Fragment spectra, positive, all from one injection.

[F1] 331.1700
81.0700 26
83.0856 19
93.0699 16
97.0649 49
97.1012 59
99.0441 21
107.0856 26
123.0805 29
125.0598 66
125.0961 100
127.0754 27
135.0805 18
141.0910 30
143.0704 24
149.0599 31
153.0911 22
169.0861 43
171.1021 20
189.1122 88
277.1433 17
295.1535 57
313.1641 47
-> Small ions: 171.1021 C9H15O3+, 107.0856 C8H11+, 97.1012 C7H13+, 93.0699 C7H9+, 83.0856 C6H11+, 81.0700 C6H9+. No confident formula. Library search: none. Retention 155 s.

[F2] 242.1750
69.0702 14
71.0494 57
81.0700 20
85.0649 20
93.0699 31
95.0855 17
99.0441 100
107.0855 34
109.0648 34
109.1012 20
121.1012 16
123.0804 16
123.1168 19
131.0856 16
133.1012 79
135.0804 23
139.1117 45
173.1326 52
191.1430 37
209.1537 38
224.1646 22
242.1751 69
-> C13H24NO3+; most likely C13H23NO3 as [M+H]+. No structure assigned. Estimated probability 0.78. Retention 162 s.
Fragment ions: 69.0702 = C5H9+ | 71.0494 = C4H7O+ | 81.0700 = C6H9+ | 85.0649 = C5H9O+ | 93.0699 = C7H9+ | 95.0855 = C7H11+ | 99.0441 = C5H7O2+ | 107.0855 = C8H11+ | 109.0648 = C7H9O+ | 109.1012 = C8H13+ | 123.1168 = C9H15+ | 131.0856 = C10H11+ | 139.1117 = C9H15O+ | 224.1646 = C13H22NO2+ | 242.1751 = C13H24NO3+ (precursor)

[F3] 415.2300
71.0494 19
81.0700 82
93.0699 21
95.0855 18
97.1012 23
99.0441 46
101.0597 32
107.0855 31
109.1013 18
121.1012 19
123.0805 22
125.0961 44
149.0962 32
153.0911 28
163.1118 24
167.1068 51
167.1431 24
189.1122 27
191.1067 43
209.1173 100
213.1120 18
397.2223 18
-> Ion formula probably C21H35O8+. This ion alone may not settle the call. Estimated probability 0.59. Retention 177 s.
Fragment ions: 71.0494 = C4H7O+ | 81.0700 = C6H9+ | 93.0699 = C7H9+ | 95.0855 = C7H11+ | 97.1012 = C7H13+ | 99.0441 = C5H7O2+ | 101.0597 = C5H9O2+ | 107.0855 = C8H11+ | 109.1013 = C8H13+ | 153.0911 = C9H13O2+ | 163.1118 = C11H15O+ | 167.1068 = C10H15O2+ | 167.1431 = C11H19O+ | 189.1122 = C9H17O4+ | 191.1067 = C12H15O2+ | 209.1173 = C12H17O3+ | 213.1120 = C11H17O4+ | 397.2223 = C21H33O7+

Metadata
Sample origin: Homo sapiens
MS platform: Q Exactive
Study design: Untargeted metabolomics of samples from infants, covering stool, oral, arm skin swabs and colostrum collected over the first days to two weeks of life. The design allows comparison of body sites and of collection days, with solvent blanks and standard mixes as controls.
Time: day 7
Material: oral cavity swab
Method: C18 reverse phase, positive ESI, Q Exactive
Extract: ethanol-water (9:1)
Tags: SEED, untargeted metabolomics, fecal
Repository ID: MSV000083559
